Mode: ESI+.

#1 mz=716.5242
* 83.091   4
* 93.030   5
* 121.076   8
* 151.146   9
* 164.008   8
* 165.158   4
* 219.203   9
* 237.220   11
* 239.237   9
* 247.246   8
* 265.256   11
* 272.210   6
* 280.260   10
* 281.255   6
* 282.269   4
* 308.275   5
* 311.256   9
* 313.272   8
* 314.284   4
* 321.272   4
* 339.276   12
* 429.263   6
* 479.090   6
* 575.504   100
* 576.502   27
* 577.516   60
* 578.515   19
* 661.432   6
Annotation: Likely the lipid PE 34:2 (C39H74NO8P, [M+H]+). Confidence 0.75. RT = 429 s.
Fragment ions: 578.515 C36H68NO4+; 576.502 C36H66NO4+; 575.504 C37H67O4+; 429.263 C19H42O8P+; 314.284 C22H36N+; 313.272 C19H37O3+; 311.256 C19H35O3+; 265.256 C18H33O+; 239.237 C16H31O+; 237.220 C16H29O+; 151.146 C11H19+

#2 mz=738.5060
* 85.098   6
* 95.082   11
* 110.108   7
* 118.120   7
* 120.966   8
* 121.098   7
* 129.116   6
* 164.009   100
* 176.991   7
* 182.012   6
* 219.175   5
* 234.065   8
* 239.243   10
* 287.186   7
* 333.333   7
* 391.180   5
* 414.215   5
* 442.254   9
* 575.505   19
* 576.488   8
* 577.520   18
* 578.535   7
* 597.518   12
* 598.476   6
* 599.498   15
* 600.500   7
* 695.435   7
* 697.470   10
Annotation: Ion formula probably C39H74NNaO8P+. Confidence 0.58. RT = 431 s.
Fragment ions: 697.470 C37H71NaO8P+; 442.254 C19H41NO8P+; 219.175 C15H23O+; 176.991 C3H7NaO5P+

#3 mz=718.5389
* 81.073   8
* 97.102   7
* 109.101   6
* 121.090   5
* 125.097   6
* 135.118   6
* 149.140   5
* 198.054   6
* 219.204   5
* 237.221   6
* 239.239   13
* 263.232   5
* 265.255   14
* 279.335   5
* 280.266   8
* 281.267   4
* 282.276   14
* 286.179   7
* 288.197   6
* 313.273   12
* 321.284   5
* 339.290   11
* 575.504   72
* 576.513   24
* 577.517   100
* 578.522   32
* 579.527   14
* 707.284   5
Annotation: Likely the lipid PE 34:1 (C39H76NO8P, [M+H]+). Confidence 0.72. RT = 433 s.
Fragment ions: 577.517 C37H69O4+; 575.504 C37H67O4+; 339.290 C21H39O3+; 313.273 C19H37O3+; 288.197 C18H26NO2+; 280.266 C18H34NO+; 265.255 C18H33O+; 239.239 C16H31O+; 237.221 C16H29O+; 135.118 C10H15+; 125.097 C8H13O+; 109.101 C8H13+; 97.102 C7H13+

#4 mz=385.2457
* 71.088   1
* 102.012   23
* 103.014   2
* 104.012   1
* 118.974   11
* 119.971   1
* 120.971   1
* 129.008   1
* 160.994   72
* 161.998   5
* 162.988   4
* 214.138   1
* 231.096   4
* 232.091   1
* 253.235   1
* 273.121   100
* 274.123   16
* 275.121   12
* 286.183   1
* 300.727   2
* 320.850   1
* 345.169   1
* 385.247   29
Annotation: Ion C19H37N4S2+, likely [M+H]+ of C19H36N4S2; structure open. Confidence 0.82. RT = 435 s.
Fragment ions: 385.247 C19H37N4S2+ precursor; 273.121 C11H21N4S2+; 231.096 C10H19N2S2+; 118.974 C2H3N2S2+
Ranked candidates for C19H36N4S2 [M+H]+: 4,6-bis(octylsulfanyl)-1,3,5-triazin-2-amine, CCCCCCCCSc1nc(N)nc(SCCCCCCCC)n1 (0.23); 6-(dioctylamino)-1H-1,3,5-triazine-2,4-dithione, CCCCCCCCN(CCCCCCCC)c1nc(=S)[nH]c(=S)[nH]1 (0.09); CCCCC(CC)CSc1nc(N)nc(SCC(CC)CCCC)n1 (in silico) (0.07); 6-[bis(2-ethylhexyl)amino]-1H-1,3,5-triazine-2,4-dithione, CCCCC(CC)CN(CC(CC)CCCC)c1nc(=S)[nH]c(=S)[nH]1 (0.03); something else (0.58)

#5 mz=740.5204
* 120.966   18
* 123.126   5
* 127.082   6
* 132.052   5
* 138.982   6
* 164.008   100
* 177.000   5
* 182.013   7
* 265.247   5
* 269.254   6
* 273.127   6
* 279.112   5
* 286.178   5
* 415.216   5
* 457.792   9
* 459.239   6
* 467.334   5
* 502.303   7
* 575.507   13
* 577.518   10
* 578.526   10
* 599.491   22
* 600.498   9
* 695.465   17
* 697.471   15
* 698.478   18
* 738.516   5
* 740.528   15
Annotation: Likely the lipid PE 34:1 (C39H76NO8P, [M+Na]+). Confidence 0.75. RT = 436 s.
Fragment ions: 740.528 C39H76NNaO8P+ precursor; 698.478 C36H70NNaO8P+; 697.471 C37H71NaO8P+; 695.465 C37H69NaO8P+; 265.247 C16H34NaO+; 164.008 C2H8NNaO4P+

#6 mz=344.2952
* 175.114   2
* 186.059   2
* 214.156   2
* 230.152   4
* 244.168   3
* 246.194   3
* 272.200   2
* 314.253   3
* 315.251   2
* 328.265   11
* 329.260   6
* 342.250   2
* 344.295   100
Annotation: Ion formula probably C23H38NO+. This scan alone may not settle the call. Confidence 0.70. RT = 442 s.
Fragment ions: 344.295 C23H38NO+ precursor; 328.265 C22H34NO+; 272.200 C18H26NO+; 244.168 C16H22NO+; 230.152 C15H20NO+; 175.114 C12H15O+

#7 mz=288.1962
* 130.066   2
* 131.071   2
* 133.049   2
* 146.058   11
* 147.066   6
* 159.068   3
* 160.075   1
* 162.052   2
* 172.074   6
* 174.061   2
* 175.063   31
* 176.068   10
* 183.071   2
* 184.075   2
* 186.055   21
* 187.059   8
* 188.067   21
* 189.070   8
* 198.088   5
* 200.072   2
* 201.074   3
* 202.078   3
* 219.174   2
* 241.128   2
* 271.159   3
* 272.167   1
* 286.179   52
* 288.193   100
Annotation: The ion is C18H26NO2+. RT = 443 s

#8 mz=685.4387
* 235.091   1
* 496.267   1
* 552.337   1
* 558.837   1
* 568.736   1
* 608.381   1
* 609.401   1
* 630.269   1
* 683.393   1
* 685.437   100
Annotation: Ion formula probably C42H63NaO4P+. Another ion of the same compound would help confirm this. RT = 447 s

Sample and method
Organism or sample type: Pseudomonas aeruginosa
Mass spectrometer: microTOF LC
Genotype: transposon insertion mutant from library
Extract: ethyl acetate/methanol
Strain: PA14
Title: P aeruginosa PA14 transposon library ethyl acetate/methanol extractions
